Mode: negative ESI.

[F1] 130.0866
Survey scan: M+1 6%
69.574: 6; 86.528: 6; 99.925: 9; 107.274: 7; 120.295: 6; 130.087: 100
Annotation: Ion formula probably C6H12NO2-. A better scan would help confirm this. Observed at 173 s. CE 57.

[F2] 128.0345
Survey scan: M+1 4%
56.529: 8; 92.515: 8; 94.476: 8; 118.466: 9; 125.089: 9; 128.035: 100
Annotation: Ion formula C5H6NO3-; adduct and structure open. This ion alone may not settle the call. Observed at 173 s. CE 57.

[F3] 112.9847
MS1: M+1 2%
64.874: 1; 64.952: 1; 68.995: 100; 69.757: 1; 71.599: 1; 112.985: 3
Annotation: C2F3O2-; most likely C2HF3O2 as [M-H]-. No structure assigned. A better scan would help confirm this. Observed at 174 s. CE 57.
Possible structures for C2HF3O2 [M-H]- (probability): 43% Trifluoroacetic acid, O=C(O)C(F)(F)F; 4% 2,2-difluoro-2-hydroxyacetyl fluoride, O=C(F)C(O)(F)F; 53% other
Fragment ions: 112.985 precursor; 68.995 CF3- (loss of CO2)

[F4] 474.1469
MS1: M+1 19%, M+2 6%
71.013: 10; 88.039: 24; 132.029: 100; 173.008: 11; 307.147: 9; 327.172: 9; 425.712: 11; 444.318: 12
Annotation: Unassigned. Observed at 174 s. CE 57.

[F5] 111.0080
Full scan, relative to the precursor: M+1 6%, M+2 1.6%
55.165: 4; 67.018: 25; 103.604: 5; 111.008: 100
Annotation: C5H3O3-; most likely C5H4O3 as [M-H]-. No structure assigned. A better scan would help confirm this. Observed at 174 s. CE 57.
Possible structures for C5H4O3 [M-H]- (probability): 37% 3-Furoic acid, O=C(O)c1ccoc1; 63% other
Fragment ions: 111.008 precursor; 67.018 C4H3O- (loss of CO2)

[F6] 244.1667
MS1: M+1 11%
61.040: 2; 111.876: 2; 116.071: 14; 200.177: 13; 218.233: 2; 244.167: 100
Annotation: C11H22N3O3-; most likely C11H23N3O3 as [M-H]-. No structure assigned. Class: Carboxylic acids and derivatives. Observed at 174 s. CE 57.
Possible structures for C11H23N3O3 [M-H]- (probability): 20% Lysylvaline, CC(C)C(NC(=O)C(N)CCCCN)C(=O)O; 80% other
Fragment ions: 244.167 precursor; 200.177 C10H22N3O- (loss of CO2); 116.071 C5H10NO2-

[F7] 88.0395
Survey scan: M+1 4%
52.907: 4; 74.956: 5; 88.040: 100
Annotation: Ion formula C3H6NO2-; adduct and structure open. May be an in-source fragment. Observed at 174 s. CE 57.

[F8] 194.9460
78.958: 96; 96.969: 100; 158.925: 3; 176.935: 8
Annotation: Reads as inorganic or metal-containing ion. Observed at 174 s. CE 57.

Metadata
Instrument: Thermo Q Exactive HF hybrid Orbitrap
Study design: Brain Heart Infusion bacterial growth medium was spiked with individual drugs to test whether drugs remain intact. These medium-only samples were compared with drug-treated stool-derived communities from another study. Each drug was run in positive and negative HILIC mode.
Run details: run type: pooled QC; chromatography: HILIC; ACQUITY UPLC BEH Amide (150 x 2.1mm,1.7um); sample source: bacterial growth media; material: Media; factor: Pool
Data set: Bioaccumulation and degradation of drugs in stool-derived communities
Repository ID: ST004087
